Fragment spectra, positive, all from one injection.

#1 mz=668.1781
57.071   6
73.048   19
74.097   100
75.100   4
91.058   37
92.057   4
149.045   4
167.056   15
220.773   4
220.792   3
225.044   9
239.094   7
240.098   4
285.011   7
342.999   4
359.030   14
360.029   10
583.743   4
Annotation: No formula scored well. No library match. tR 117 s.

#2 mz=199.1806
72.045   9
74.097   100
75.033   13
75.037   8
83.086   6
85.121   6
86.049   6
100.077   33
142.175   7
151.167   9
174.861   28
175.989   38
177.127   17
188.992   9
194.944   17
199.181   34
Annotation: Ion C11H23N2O+, likely [M+H]+ of C11H22N2O; structure open. Likely class: Organic carbonic acids and derivatives. A better scan would help confirm this. Confidence 0.88. tR 103 s.
Possible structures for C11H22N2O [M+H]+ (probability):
  3-cyclohexyl-1,1-diethylurea, CCN(CC)C(=O)NC1CCCCC1, p=0.18
  something else, p=0.82
Peaks:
  m/z 72.045 C3H6NO+ (C8H17N lost)
  m/z 74.097 C4H12N+ (C7H11NO lost)
  m/z 83.086 C6H11+ (C5H12N2O lost)
  m/z 100.077 C5H10NO+ (C6H13N lost)
  m/z 199.181 C11H23N2O+ precursor

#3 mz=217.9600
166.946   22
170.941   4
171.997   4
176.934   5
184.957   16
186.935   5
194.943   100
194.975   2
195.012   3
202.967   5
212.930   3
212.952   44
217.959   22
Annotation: Reads as inorganic or metal-containing ion. Confidence 0.80. tR 106 s.

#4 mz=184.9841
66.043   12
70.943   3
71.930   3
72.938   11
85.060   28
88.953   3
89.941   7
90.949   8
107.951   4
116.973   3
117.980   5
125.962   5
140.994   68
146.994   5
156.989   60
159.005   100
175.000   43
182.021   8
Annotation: Neutral losses: CO to 156.989, CO2 to 140.994. No formula scored well. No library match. tR 79 s.

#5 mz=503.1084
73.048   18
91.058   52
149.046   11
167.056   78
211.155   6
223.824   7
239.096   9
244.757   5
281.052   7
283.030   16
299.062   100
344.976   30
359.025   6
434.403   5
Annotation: Reads as siloxane background ion. Confidence 0.95. tR 95 s.

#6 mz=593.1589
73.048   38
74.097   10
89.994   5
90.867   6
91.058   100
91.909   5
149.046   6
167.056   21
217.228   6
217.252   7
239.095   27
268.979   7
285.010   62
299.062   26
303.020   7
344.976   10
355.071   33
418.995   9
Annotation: Reads as siloxane background ion. Confidence 0.95. tR 81 s.

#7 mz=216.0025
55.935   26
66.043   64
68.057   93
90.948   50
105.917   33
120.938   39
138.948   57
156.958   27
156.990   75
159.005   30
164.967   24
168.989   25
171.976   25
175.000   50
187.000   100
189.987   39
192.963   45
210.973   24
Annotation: No formula scored well. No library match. tR 72 s.

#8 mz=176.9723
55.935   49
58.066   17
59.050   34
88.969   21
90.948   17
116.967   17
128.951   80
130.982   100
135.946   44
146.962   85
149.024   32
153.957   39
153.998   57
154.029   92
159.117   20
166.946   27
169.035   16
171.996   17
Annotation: Reads as inorganic or metal-containing ion. Confidence 0.80. tR 97 s.

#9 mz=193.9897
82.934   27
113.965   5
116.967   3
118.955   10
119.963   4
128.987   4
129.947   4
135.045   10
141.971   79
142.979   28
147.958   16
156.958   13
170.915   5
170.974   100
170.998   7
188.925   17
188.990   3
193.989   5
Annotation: Reads as inorganic or metal-containing ion. Confidence 0.80. tR 93 s.

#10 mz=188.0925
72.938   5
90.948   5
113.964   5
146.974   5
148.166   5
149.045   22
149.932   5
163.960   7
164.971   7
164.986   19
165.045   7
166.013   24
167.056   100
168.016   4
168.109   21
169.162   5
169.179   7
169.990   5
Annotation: Reads as siloxane background ion. Confidence 0.95. tR 79 s.

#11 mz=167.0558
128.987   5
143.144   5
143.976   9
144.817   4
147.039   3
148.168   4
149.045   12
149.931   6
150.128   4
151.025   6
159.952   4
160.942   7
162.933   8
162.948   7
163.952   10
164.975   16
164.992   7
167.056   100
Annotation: Neutral losses: H2O to 149.045. No formula scored well. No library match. tR 102 s.

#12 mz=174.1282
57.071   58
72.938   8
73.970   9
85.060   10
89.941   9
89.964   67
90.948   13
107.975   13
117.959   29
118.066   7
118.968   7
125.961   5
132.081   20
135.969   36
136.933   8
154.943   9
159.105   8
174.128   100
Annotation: Best ion formula, uncertain: C12H16N+. The call may need more than this one scan. tR 87 s.

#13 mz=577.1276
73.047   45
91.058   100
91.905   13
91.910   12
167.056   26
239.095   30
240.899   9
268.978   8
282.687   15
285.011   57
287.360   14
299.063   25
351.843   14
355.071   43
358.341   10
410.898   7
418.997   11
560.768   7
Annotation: Reads as siloxane background ion. Confidence 0.95. tR 72 s.

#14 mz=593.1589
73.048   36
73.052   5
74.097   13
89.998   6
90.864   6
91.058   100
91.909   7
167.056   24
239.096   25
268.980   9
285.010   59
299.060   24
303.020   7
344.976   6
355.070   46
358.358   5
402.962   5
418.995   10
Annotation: Reads as siloxane background ion. Confidence 0.95. tR 109 s.

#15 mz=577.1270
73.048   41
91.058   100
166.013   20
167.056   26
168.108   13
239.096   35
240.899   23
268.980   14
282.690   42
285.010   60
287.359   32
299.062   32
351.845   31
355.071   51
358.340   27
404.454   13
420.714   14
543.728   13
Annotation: Reads as siloxane background ion. Confidence 0.95. tR 113 s.

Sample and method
Acquired on: Q Exactive HF
Preparation in this study: Methanol extract or standards injected on Kinetex C18 micro-flow column (150x1 mm) with water/acetonitrile 0.1% formic acid gradient; post-column ammonium acetate make-up and chymotrypsin infusion; Q Exactive HF, positive mode.
Run type: standard
Title: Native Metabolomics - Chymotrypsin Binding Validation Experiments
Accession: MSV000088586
